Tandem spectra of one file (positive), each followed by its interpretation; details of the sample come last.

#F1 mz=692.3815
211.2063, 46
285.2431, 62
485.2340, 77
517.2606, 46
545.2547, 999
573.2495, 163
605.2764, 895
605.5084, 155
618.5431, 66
Ion formula probably C41H50N5O5+. It comes off at 613 s.
Candidates for C41H49N5O5 [M+H]+, with the chance of each: C=Cc1c2[nH]c(c1C)C=C1NC(=C3c4[nH]c(c(C)c4C(=O)C3C(=O)OCN)C=c3[nH]c(c(C)c3CC)=C2)C(CCC(=O)OCC=C(C)CC)C1C: 0.10; not listed: 0.90
Fragment ions: 211.2063: C14H27O+; 285.2431: C17H33O3+; 517.2606: C33H33N4O2+; 545.2547: C34H33N4O3+; 573.2495: C37H35NO5+•; 605.2764: C36H37N4O5+ (loss of C5H13N)

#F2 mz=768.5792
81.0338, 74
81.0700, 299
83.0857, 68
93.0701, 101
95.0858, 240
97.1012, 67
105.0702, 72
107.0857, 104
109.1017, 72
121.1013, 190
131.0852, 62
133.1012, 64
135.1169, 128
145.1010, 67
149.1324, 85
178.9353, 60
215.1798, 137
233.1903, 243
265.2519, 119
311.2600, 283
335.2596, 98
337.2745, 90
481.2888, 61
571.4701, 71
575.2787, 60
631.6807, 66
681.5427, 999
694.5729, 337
Low-mass fragments fit 149.1324 C11H17+, 145.1010 C11H13+, 135.1169 C10H15+, 133.1012 C10H13+, 131.0852 C10H11+, 121.1013 C9H13+, 109.1017 C8H13+, 107.0857 C8H11+, 105.0702 C8H9+, 97.1012 C7H13+, 95.0858 C7H11+, 93.0701 C7H9+, 83.0857 C6H11+, 81.0700 C6H9+, 81.0338 C5H5O+. It comes off at 615 s.

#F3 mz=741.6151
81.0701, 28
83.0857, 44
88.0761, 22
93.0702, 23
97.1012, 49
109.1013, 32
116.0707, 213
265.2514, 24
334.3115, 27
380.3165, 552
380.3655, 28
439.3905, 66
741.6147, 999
Low-mass fragments fit 116.0707 C5H10NO2+, 109.1013 C8H13+, 97.1012 C7H13+, 83.0857 C6H11+, 81.0701 C6H9+. Tentative formulas, best first: C46H81N2O5+, score 0.19. It comes off at 633 s.

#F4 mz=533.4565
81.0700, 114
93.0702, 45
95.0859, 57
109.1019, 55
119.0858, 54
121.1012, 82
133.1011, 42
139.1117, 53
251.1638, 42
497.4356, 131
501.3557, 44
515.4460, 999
Ion formula probably C34H61O4+. It comes off at 633 s.
Fragment ions: 81.0700: C6H9+; 93.0702: C7H9+; 95.0859: C7H11+; 109.1019: C8H13+; 119.0858: C9H11+; 121.1012: C9H13+; 133.1011: C10H13+; 139.1117: C9H15O+; 251.1638: C15H23O3+; 497.4356: C34H57O2+ (loss of 2 H2O); 515.4460: C34H59O3+ (loss of H2O)

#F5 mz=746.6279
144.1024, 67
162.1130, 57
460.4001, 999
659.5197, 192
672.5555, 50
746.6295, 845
Low-mass fragments fit 162.1130 C7H16NO3+, 144.1024 C7H14NO2+. Tentative formulas, best first: C44H85NNaO6+, score 0.09. It comes off at 639 s.

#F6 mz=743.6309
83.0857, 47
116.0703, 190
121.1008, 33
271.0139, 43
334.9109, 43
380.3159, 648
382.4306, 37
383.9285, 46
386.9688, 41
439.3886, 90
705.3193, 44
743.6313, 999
Low-mass fragments fit 121.1008 C9H13+, 116.0703 C5H10NO2+, 83.0857 C6H11+. Tentative formulas, best first: C46H83N2O5+, score 0.28. It comes off at 719 s.

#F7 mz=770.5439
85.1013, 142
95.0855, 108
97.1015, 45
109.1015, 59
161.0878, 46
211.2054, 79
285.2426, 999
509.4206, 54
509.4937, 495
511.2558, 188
Low-mass fragments fit 109.1015 C8H13+, 95.0855 C7H11+, 85.1013 C6H13+. It comes off at 822 s.

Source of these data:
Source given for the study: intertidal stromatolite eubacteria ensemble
Acquired on: Q Exactive
Preparation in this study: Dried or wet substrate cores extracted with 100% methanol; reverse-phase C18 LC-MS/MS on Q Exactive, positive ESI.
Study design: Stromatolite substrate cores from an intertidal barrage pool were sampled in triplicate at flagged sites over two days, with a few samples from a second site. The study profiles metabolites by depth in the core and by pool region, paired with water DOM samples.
Sample metadata: material: stromatolite substrate core; setting: Middle of pool; extract: methanol (100%); method: C18 reverse phase, positive ESI, Q Exactive; time: day 2; core depth: bottom
Title: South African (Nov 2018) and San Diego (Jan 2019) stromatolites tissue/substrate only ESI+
